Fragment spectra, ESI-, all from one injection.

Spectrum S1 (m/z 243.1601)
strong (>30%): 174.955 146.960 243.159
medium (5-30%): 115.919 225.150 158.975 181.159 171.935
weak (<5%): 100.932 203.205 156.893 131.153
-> Ion formula probably C13H23O4-. Much of the strong signal is not assigned to this ion. The spectrum may be mixed. It comes off at 6.2 min. Collision energy 25.

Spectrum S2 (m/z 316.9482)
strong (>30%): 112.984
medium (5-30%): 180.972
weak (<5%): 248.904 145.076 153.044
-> Likely inorganic or metal-containing ion. It comes off at 6.3 min. Collision energy 25.

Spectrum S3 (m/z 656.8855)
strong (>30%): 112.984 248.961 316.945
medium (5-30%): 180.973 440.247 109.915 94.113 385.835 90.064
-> Likely inorganic or metal-containing ion. It comes off at 6.3 min. Collision energy 25.

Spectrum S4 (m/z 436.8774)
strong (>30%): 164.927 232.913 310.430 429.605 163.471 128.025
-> Likely inorganic or metal-containing ion. This scan alone may not settle the call. It comes off at 6.3 min. Collision energy 25.

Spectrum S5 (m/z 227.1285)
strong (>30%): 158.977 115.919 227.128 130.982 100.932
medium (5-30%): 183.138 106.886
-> Likely inorganic or metal-containing ion. The spectrum may be mixed. It comes off at 6.3 min. Collision energy 25.

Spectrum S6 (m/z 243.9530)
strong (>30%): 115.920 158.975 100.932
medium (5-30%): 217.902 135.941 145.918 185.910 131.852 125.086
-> Likely inorganic or metal-containing ion. It comes off at 6.3 min. Collision energy 25.

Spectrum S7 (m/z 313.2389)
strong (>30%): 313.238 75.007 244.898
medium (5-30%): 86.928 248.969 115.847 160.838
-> Ion formula probably C18H33O4-. This scan alone may not settle the call. Much of the strong signal is not assigned to this ion. It comes off at 6.3 min. Collision energy 25.

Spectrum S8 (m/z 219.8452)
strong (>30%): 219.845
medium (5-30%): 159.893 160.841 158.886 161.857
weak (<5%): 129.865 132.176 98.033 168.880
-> Likely inorganic or metal-containing ion. It comes off at 6.3 min. Collision energy 25.

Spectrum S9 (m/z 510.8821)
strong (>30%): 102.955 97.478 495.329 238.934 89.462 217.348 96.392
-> Likely inorganic or metal-containing ion. This scan alone may not settle the call. It comes off at 6.3 min. Collision energy 25.

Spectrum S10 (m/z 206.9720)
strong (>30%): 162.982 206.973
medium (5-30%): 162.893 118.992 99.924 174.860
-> Likely inorganic or metal-containing ion. This scan alone may not settle the call. It comes off at 6.3 min. Collision energy 25.

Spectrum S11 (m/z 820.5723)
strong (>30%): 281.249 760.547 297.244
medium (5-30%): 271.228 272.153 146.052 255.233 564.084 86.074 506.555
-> A weak lead: PC 34:1;O, C42H82NO9P, [M+HCOO]-. It comes off at 6.2 min. Collision energy 25.
Fragment ions: 760.547 C41H79NO9P- (C2H4O2 lost); 297.244 C18H33O3-; 281.249 C18H33O2-; 271.228 C16H31O3-; 255.233 C16H31O2-

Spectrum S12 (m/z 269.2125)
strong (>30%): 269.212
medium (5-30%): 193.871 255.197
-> Ion formula C16H29O3-; adduct and structure open. This scan alone may not settle the call. It comes off at 6.3 min. Collision energy 25.

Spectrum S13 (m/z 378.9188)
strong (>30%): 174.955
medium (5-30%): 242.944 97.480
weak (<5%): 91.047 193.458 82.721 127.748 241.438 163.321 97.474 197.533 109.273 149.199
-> Likely inorganic or metal-containing ion. This scan alone may not settle the call. It comes off at 6.2 min. Collision energy 25.

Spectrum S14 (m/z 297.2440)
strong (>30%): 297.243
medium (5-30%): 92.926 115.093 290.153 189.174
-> Ion formula probably C18H33O3-. It comes off at 6.3 min. Collision energy 25.

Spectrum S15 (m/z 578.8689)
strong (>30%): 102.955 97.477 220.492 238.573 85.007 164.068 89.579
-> Reads as salt cluster ion (C8H8O16ClNa8-). This scan alone may not settle the call. It comes off at 6.3 min. Collision energy 25.

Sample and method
Sample origin: Homo sapiens
MS platform: Thermo Q Exactive Orbitrap
Run details: medium: DMEM with 10% fetal bovine serum; extract: methanol-chloroform lipid extraction; strain: RCC4; method: negative ion mode; material: renal cancer cells; genotype: STBD1 knockdown (shSTBD1)
Data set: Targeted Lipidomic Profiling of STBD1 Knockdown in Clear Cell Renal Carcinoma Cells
